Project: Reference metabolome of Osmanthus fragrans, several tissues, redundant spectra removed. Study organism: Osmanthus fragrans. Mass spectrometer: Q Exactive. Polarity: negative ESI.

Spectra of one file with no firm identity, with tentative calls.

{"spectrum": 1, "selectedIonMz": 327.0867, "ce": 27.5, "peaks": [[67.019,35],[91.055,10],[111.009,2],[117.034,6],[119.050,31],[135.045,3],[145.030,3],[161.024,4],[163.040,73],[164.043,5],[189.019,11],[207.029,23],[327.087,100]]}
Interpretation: Possibly a dimer of the ion at 163.040. By mass alone: 119.050 C8H7O-, 117.034 C8H5O-, 91.055 C7H7-, 67.019 C4H3O-. Ranked ion formulas (unconfirmed): C13H16ClN4O4- 0.09; C12H16N4O5P- 0.08.

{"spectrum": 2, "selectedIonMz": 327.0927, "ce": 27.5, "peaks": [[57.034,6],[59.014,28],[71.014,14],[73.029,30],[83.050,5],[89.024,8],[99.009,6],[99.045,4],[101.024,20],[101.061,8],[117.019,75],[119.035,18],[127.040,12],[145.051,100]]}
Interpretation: By mass alone: 101.061 C5H9O2-, 101.024 C4H5O3-, 99.009 C4H3O3-, 89.024 C3H5O3-, 73.029 C3H5O2-, 71.014 C3H3O2-, 59.014 C2H3O2-, 57.034 C3H5O-.

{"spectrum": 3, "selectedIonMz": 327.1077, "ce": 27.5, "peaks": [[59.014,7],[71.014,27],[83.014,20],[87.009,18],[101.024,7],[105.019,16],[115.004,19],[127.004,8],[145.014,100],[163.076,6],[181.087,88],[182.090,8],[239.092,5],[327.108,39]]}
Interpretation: By mass alone: 127.004 C5H3O4-, 115.004 C4H3O4-, 105.019 C3H5O4-, 101.024 C4H5O3-, 87.009 C3H3O3-, 83.014 C4H3O2-, 71.014 C3H3O2-, 59.014 C2H3O2-. Ranked ion formulas (unconfirmed): C15H19O8- 0.50.

{"spectrum": 4, "selectedIonMz": 327.1081, "ce": 27.5, "peaks": [[59.014,7,"C2H3O2-"],[71.014,7,"C3H3O2-"],[89.024,5,"C3H5O3-"],[101.024,8,"C4H5O3-"],[117.034,10,"C8H5O-"],[119.050,54,"C8H7O-"],[145.029,49,"C9H5O2- (loss of C6H14O6)"],[146.033,4],[163.040,100,"C9H7O3- (loss of C6H12O5)"],[164.043,5],[181.071,10,"C6H13O6- (loss of C9H6O2)"],[327.108,9,"precursor"]]}
Interpretation: Likely formula C15H20O8 ([M-H]-, ion C15H19O8-). Estimated probability 0.88.

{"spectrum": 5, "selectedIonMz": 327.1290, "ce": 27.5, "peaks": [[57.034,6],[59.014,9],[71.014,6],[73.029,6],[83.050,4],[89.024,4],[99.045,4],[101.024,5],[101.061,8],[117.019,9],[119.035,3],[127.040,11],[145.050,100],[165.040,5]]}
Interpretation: By mass alone: 127.040 C6H7O3-, 101.061 C5H9O2-, 101.024 C4H5O3-, 73.029 C3H5O2-, 71.014 C3H3O2-, 59.014 C2H3O2-, 57.034 C3H5O-.

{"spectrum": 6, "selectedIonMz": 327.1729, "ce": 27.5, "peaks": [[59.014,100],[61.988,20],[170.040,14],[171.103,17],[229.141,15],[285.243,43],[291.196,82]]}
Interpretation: Tentative composition C18H28ClO3-.

{"spectrum": 7, "selectedIonMz": 327.2172, "ce": 27.5, "peaks": [[57.034,2,"C3H5O-"],[85.029,6,"C4H5O2-"],[97.066,5,"C6H9O-"],[127.113,2,"C8H15O-"],[165.128,2],[171.102,13,"C9H15O3- (loss of C9H16O2)"],[183.138,5],[209.118,2,"C12H17O3- (loss of C6H14O2)"],[211.134,23,"C12H19O3- (loss of C6H12O2)"],[221.118,4],[229.144,14],[239.128,2],[291.196,4],[327.217,100,"precursor"]]}
Interpretation: Likely the lipid FA 18:2;O3 (C18H32O5, [M-H]-). Estimated probability 0.72.

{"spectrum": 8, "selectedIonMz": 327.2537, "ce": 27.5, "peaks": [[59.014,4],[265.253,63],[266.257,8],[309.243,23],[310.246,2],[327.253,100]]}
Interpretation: Likely formula C19H36O4 ([M-H]-, ion C19H35O4-).
